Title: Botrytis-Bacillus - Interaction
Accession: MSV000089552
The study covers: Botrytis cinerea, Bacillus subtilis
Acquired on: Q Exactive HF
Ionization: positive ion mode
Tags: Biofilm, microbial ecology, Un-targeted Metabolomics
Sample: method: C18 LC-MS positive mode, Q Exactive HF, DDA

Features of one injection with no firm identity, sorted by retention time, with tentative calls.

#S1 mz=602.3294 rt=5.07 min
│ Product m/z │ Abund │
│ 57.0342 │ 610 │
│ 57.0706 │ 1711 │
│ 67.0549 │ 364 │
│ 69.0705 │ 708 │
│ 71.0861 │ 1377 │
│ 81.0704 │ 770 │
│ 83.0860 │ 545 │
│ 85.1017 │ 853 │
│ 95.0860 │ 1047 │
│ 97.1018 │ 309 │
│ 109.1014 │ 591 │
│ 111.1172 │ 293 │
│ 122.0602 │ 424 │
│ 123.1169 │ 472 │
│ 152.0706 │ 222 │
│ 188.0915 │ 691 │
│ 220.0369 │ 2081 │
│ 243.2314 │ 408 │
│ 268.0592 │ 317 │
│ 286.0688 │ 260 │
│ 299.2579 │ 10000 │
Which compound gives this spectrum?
By mass alone: 109.1014 C8H13+, 95.0860 C7H11+, 85.1017 C6H13+, 83.0860 C6H11+, 81.0704 C6H9+, 71.0861 C5H11+, 69.0705 C5H9+. Tentative formulas, best first: C26H53NO12P+ (score 0.35, explains 85%); C31H49NNaO9+ (score 0.10, explains 85%).

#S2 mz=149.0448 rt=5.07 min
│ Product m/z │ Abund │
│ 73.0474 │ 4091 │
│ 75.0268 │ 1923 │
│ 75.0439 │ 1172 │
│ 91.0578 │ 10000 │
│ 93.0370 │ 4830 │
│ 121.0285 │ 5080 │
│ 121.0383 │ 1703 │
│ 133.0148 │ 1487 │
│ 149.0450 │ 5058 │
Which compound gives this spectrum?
Neutral losses: C2H2O3 to 75.0439. By mass alone: 75.0439 C3H7O2+.

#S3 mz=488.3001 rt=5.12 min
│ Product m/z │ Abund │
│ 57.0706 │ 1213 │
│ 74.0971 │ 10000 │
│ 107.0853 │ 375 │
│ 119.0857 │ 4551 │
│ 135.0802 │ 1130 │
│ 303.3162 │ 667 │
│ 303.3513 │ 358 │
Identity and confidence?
Tentative formulas, best first: C28H42NO6+ (score 0.77, explains 73%). If C28H42NO6+: main product ions: 135.0802 C9H11O+, 119.0857 C9H11+, 74.0971 C4H12N+, 57.0706 C4H9+.

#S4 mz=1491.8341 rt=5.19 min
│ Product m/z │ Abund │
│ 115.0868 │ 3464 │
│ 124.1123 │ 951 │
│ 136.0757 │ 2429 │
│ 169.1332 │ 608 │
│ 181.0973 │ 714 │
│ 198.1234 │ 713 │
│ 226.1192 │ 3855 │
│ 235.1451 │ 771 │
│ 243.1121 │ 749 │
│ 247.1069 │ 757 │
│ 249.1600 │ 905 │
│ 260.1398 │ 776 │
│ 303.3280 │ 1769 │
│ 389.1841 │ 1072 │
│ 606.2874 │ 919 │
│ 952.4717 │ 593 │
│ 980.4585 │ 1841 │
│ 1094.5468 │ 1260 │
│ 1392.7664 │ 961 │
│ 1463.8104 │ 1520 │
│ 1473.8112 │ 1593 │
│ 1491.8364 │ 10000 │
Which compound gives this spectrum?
[M+H]+ of C74H114N12O20; a weak lead is SNA-60-367-8, CCCCCCCCCCCCCCC(O)CC(=O)NC(CCC(=O)O)C(=O)NC(CCCN)C(=O)NC1Cc2ccc(cc2)OC(=O)C(C(C)C)NC(=O)C(Cc2ccc(O)cc2)NC(=O)C(CCC(N)=O)NC(=O)C2CCCN2C(=O)C(C(C)C)NC(=O)C(CCC(=O)O)NC(=O)C(C(C)O)NC1=O or something close to it. Likely class: Peptidomimetics.
Candidates for C74H114N12O20 [M+H]+, with the chance of each: SNA-60-367-8, CCCCCCCCCCCCCCC(O)CC(=O)NC(CCC(=O)O)C(=O)NC(CCCN)C(=O)NC1Cc2ccc(cc2)OC(=O)C(C(C)C)NC(=O)C(Cc2ccc(O)cc2)NC(=O)C(CCC(N)=O)NC(=O)C2CCCN2C(=O)C(C(C)C)NC(=O)C(CCC(=O)O)NC(=O)C(C(C)O)NC1=O 14%; Plipastatin B 1, CCCCCCCCCCCCCC(O)CC(=O)NC(CCC(=O)O)C(=O)NC(CCCN)C(=O)NC1Cc2ccc(cc2)OC(=O)C(C(C)CC)NC(=O)C(Cc2ccc(O)cc2)NC(=O)C(CCC(N)=O)NC(=O)C2CCCN2C(=O)C(C(C)C)NC(=O)C(CCC(=O)O)NC(=O)C(C(C)O)NC1=O 8%; SNA-60-367-9, CC(C)CCCCCCCCCCCC(O)CC(=O)NC(CCC(=O)O)C(=O)NC(CCCN)C(=O)NC1Cc2ccc(cc2)OC(=O)C(C(C)C)NC(=O)C(Cc2ccc(O)cc2)NC(=O)C(CCC(N)=O)NC(=O)C2CCCN2C(=O)C(C(C)C)NC(=O)C(CCC(=O)O)NC(=O)C(C(C)O)NC1=O 4%; SNA-60-367-5, CCC(C)C1N=C(O)C(Cc2ccc(O)cc2)N=C(O)C(CCC(N)=O)N=C(O)C2CCCN2C(=O)C(C(C)C)N=C(O)C(CCC(=O)O)N=C(O)C(C(C)O)N=C(O)C(NC(=O)C(CCCN)NC(=O)C(CCC(=O)O)NC(=O)CC(O)CCCCCCCCCCC(C)C)Cc2ccc(cc2)OC1=O 3%; none of these 71%
Fragment ions: 115.0868: C5H11N2O+; 124.1123: C8H14N+; 136.0757: C8H10NO+; 169.1332: C9H17N2O+; 181.0973: C9H13N2O2+; 198.1234: C9H16N3O2+; 226.1192: C10H16N3O3+; 235.1451: C13H19N2O2+; 243.1121: C12H13N5O+•; 247.1069: C11H13N5O2+•; 249.1600: C14H21N2O2+; 260.1398: C14H18N3O2+; 389.1841: C20H21N8O+; 1392.7664: C69H106N11O19+ (C5H9NO lost); 1463.8104: C72H111N12O20+ (C2H4 lost); 1491.8364: precursor

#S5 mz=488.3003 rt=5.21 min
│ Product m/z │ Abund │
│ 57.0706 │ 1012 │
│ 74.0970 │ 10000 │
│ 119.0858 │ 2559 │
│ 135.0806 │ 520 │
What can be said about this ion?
Best ion formula, uncertain: C28H42NO6+. A better scan would help confirm this.
Fragment ions: 57.0706: C4H9+; 74.0970: C4H12N+; 119.0858: C9H11+; 135.0806: C9H11O+

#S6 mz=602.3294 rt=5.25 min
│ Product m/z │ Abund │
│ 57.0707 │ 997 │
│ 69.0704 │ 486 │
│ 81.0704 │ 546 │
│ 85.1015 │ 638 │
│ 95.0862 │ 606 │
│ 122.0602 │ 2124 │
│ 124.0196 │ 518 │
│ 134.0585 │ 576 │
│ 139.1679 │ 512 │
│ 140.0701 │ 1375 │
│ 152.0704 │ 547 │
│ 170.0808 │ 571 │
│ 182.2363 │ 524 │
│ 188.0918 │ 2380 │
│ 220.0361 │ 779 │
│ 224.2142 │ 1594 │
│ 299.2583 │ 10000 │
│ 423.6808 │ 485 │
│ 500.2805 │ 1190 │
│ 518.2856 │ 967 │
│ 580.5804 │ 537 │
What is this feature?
By mass alone: 152.0704 C8H10NO2+, 122.0602 C7H8NO+, 95.0862 C7H11+, 85.1015 C6H13+, 81.0704 C6H9+.

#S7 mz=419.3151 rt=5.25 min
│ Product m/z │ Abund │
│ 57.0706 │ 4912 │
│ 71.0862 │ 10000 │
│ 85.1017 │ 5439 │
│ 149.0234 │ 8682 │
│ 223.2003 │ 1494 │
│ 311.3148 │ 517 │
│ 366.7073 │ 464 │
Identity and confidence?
Likely formula C26H42O4 ([M+H]+, ion C26H43O4+). Likely class: Benzene and substituted derivatives.
Candidates for C26H42O4 [M+H]+, with the chance of each: Diisononyl phthalate, CC(C)CCCCCCOC(=O)c1ccccc1C(=O)OCCCCCCC(C)C 30%; Bis(3,5,5-trimethylhexyl) phthalate, CC(CCOC(=O)c1ccccc1C(=O)OCCC(C)CC(C)(C)C)CC(C)(C)C 5%; bis(2,4-dimethylheptyl) benzene-1,2-dicarboxylate, CCCC(C)CC(C)COC(=O)c1ccccc1C(=O)OCC(C)CC(C)CCC 3%; none of these 62%
Fragment ions: 57.0706: C4H9+; 71.0862: C5H11+; 85.1017: C6H13+; 149.0234: C8H5O3+

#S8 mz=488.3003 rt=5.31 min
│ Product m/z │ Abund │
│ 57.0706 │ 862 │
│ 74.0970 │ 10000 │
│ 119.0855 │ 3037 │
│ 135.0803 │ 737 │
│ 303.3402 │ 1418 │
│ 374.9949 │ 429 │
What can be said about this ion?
Best ion formula, uncertain: C28H42NO6+. A better scan would help confirm this.
Fragment ions: 57.0706: C4H9+; 74.0970: C4H12N+; 119.0855: C9H11+; 135.0803: C9H11O+

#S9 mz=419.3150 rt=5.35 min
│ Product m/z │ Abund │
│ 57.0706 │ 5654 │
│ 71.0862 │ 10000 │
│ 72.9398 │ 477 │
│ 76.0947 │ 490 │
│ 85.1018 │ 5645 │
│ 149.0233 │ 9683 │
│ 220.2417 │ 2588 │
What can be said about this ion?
Likely formula C26H42O4 ([M+H]+, ion C26H43O4+). Likely class: Benzene and substituted derivatives.
Candidates for C26H42O4 [M+H]+, with the chance of each: Diisononyl phthalate, CC(C)CCCCCCOC(=O)c1ccccc1C(=O)OCCCCCCC(C)C 30%; Bis(3,5,5-trimethylhexyl) phthalate, CC(CCOC(=O)c1ccccc1C(=O)OCCC(C)CC(C)(C)C)CC(C)(C)C 5%; bis(2,4-dimethylheptyl) benzene-1,2-dicarboxylate, CCCC(C)CC(C)COC(=O)c1ccccc1C(=O)OCC(C)CC(C)CCC 3%; none of these 62%
Fragment ions: 57.0706: C4H9+; 71.0862: C5H11+; 85.1018: C6H13+; 149.0233: C8H5O3+

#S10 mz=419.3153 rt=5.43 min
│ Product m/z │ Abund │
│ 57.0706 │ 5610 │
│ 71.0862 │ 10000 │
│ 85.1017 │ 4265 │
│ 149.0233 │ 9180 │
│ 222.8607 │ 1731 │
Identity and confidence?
Likely formula C26H42O4 ([M+H]+, ion C26H43O4+). Likely class: Benzene and substituted derivatives.
Candidates for C26H42O4 [M+H]+, with the chance of each: Diisononyl phthalate, CC(C)CCCCCCOC(=O)c1ccccc1C(=O)OCCCCCCC(C)C 30%; Bis(3,5,5-trimethylhexyl) phthalate, CC(CCOC(=O)c1ccccc1C(=O)OCCC(C)CC(C)(C)C)CC(C)(C)C 5%; bis(2,4-dimethylheptyl) benzene-1,2-dicarboxylate, CCCC(C)CC(C)COC(=O)c1ccccc1C(=O)OCC(C)CC(C)CCC 3%; none of these 62%
Fragment ions: 57.0706: C4H9+; 71.0862: C5H11+; 85.1017: C6H13+; 149.0233: C8H5O3+

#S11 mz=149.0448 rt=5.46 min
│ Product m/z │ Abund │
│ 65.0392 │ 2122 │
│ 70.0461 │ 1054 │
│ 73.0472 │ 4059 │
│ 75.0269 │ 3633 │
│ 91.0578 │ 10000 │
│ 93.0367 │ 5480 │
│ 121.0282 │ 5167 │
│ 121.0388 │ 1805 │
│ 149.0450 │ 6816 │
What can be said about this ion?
No annotation.

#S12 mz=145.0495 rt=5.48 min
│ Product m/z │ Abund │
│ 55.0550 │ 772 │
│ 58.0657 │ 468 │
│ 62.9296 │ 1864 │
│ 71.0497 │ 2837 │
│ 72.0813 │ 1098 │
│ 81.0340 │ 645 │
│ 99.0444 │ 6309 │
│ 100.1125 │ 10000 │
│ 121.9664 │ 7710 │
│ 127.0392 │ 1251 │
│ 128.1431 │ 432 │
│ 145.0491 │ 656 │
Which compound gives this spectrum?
The ion is C6H9O4+. Possibly formed in the source. Some main peaks are unassigned, so the spectrum may be mixed.

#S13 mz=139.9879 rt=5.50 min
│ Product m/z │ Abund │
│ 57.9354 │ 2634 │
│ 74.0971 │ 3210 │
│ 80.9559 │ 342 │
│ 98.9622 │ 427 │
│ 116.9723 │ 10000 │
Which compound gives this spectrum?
Reads as inorganic or metal-containing ion.

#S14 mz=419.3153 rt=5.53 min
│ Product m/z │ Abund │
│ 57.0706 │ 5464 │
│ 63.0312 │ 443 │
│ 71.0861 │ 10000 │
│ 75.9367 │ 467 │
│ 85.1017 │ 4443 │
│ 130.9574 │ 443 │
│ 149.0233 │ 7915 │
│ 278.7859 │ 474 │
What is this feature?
Likely formula C26H42O4 ([M+H]+, ion C26H43O4+). Likely class: Benzene and substituted derivatives.
Candidates for C26H42O4 [M+H]+, with the chance of each: Diisononyl phthalate, CC(C)CCCCCCOC(=O)c1ccccc1C(=O)OCCCCCCC(C)C 30%; Bis(3,5,5-trimethylhexyl) phthalate, CC(CCOC(=O)c1ccccc1C(=O)OCCC(C)CC(C)(C)C)CC(C)(C)C 5%; bis(2,4-dimethylheptyl) benzene-1,2-dicarboxylate, CCCC(C)CC(C)COC(=O)c1ccccc1C(=O)OCC(C)CC(C)CCC 3%; none of these 62%
Fragment ions: 57.0706: C4H9+; 71.0861: C5H11+; 85.1017: C6H13+; 149.0233: C8H5O3+

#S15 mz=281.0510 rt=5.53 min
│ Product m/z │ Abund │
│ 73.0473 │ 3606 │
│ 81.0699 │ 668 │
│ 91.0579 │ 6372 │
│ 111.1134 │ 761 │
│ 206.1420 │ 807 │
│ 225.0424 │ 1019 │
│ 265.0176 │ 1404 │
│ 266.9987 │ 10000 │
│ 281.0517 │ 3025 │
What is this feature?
Reads as siloxane background ion.

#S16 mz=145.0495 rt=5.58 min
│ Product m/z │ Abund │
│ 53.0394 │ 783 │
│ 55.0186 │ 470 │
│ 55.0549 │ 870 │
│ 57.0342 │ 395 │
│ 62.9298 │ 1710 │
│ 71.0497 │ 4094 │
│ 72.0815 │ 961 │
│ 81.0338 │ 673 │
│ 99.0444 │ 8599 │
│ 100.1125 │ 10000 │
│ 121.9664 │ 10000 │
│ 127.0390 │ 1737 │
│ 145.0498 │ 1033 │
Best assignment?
The ion is C6H9O4+. Possibly formed in the source. Some main peaks are unassigned, so the spectrum may be mixed.

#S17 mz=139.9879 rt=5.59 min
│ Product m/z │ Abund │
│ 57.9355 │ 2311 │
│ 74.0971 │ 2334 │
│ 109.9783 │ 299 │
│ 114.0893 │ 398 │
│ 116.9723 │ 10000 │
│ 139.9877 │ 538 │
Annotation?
Reads as inorganic or metal-containing ion.

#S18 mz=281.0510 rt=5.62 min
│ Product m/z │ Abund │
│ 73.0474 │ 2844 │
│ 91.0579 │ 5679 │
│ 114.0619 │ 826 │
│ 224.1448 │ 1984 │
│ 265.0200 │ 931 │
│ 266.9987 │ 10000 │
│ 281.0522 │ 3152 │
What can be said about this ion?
Reads as siloxane background ion.

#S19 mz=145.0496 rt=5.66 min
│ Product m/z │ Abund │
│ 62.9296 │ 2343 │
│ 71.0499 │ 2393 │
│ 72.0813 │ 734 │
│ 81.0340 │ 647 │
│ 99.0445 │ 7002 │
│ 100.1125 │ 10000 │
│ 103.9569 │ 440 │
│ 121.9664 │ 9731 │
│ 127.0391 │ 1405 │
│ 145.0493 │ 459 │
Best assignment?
The ion is C6H9O4+. Possibly formed in the source. Some main peaks are unassigned, so the spectrum may be mixed.

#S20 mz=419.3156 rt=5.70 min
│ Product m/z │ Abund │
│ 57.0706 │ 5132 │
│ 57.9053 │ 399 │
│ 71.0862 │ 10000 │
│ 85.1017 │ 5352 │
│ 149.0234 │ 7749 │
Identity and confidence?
Likely formula C26H42O4 ([M+H]+, ion C26H43O4+). Likely class: Benzene and substituted derivatives.
Candidates for C26H42O4 [M+H]+, with the chance of each: Diisononyl phthalate, CC(C)CCCCCCOC(=O)c1ccccc1C(=O)OCCCCCCC(C)C 30%; Bis(3,5,5-trimethylhexyl) phthalate, CC(CCOC(=O)c1ccccc1C(=O)OCCC(C)CC(C)(C)C)CC(C)(C)C 5%; bis(2,4-dimethylheptyl) benzene-1,2-dicarboxylate, CCCC(C)CC(C)COC(=O)c1ccccc1C(=O)OCC(C)CC(C)CCC 3%; none of these 62%
Fragment ions: 57.0706: C4H9+; 71.0862: C5H11+; 85.1017: C6H13+; 149.0234: C8H5O3+

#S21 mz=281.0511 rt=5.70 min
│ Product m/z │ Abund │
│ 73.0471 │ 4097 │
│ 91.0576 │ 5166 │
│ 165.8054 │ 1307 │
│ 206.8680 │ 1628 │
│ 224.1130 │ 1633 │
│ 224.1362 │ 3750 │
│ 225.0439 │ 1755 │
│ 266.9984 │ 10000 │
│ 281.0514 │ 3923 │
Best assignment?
Reads as siloxane background ion.

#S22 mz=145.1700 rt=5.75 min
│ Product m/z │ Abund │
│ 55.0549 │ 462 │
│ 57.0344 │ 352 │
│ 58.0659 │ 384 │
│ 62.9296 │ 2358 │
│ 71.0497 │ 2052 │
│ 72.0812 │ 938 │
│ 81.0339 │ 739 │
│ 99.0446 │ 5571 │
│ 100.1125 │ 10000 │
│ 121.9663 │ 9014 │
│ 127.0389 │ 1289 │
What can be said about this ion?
Likely formula C8H20N2 ([M+H]+, ion C8H21N2+). Some main peaks are unassigned, so the spectrum may be mixed.
